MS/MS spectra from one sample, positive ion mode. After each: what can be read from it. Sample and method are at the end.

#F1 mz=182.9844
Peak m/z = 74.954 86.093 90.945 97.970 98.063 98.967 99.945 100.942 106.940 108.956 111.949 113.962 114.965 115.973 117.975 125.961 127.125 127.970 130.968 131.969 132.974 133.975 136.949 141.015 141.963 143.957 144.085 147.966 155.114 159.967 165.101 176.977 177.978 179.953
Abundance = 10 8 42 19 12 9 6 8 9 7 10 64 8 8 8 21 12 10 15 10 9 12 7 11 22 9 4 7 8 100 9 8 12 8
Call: Reads as inorganic or metal-containing ion. A better scan would help confirm this. Retention 1.8 min.

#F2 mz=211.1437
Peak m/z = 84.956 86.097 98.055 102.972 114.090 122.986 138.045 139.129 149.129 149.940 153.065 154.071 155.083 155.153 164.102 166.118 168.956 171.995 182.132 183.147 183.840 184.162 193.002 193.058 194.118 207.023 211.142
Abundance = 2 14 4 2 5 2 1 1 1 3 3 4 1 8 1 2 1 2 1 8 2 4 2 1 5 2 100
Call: [M+H]+ of C11H18N2O2; a weak lead is Cyclo(proline-leucine), CC(C)CC1NC(=O)C2CCCN2C1=O or something close to it. Class: Carboxylic acids and derivatives. Retention 2.0 min.
Structure candidates for C11H18N2O2 [M+H]+, most likely first: 56% Cyclo(proline-leucine), CC(C)CC1NC(=O)C2CCCN2C1=O; 8% CCCCC1NC(=O)C2CCCN2C1=O; 36% none of these
Assigned peaks: m/z 211.142 C11H19N2O2+ (precursor); m/z 194.118 C11H16NO2+; m/z 183.147 C10H19N2O+; m/z 155.153 C9H19N2+; m/z 153.065 C7H9N2O2+; m/z 114.090 C6H12NO+; m/z 86.097 C5H12N+

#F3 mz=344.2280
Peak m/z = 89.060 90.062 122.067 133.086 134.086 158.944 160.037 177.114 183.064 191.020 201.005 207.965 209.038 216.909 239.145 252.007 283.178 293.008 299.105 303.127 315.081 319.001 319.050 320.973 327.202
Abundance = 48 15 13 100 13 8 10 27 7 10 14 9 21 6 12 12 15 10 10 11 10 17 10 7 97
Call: Best ion formula, uncertain: C14H34NO8+. Retention 2.3 min.
Assigned peaks: m/z 327.202 C14H31O8+; m/z 183.064 C9H11O4+; m/z 133.086 C6H13O3+; m/z 89.060 C4H9O2+

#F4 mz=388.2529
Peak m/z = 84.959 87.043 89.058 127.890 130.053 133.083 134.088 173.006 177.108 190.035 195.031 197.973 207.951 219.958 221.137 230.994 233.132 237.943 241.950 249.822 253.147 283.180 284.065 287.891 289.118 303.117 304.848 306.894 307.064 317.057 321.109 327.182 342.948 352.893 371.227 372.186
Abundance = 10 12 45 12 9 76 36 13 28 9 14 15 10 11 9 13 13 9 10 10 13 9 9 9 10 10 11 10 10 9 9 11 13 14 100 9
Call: Likely Octaethylene glycol, OCCOCCOCCOCCOCCOCCOCCOCCO (C16H34O9, [M+NH4]+). Some main peaks are unassigned, so the spectrum may be mixed. Retention 2.4 min.

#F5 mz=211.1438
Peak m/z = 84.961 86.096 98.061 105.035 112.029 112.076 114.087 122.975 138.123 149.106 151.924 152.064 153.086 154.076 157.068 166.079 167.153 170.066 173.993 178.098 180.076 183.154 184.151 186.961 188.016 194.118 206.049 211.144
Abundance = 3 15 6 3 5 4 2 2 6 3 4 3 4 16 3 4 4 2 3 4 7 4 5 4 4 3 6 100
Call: Best ion formula, uncertain: C11H19N2O2+. Retention 2.7 min.

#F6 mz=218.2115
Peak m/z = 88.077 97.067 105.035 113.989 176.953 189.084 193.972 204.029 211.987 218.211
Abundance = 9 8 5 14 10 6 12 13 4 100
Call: Best ion formula, uncertain: C12H28NO2+. Retention 2.7 min.

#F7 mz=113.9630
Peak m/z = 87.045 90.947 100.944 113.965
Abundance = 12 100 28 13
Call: Probably not a sample metabolite as such: iron adduct ion, FeC2H4NO+. A better scan would help confirm this. Retention 2.8 min.

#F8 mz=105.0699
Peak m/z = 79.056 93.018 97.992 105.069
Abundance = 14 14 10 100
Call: Best ion formula, uncertain: C8H9+. Retention 2.9 min.

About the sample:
Species named by the depositors: Escherichia coli
Acquired on: maXis 4G
Medium: tryptic soy broth
Extract: solid-phase extraction, methanol eluate
Material: culture supernatant
Dataset: AMG Bloom Attack
Accession: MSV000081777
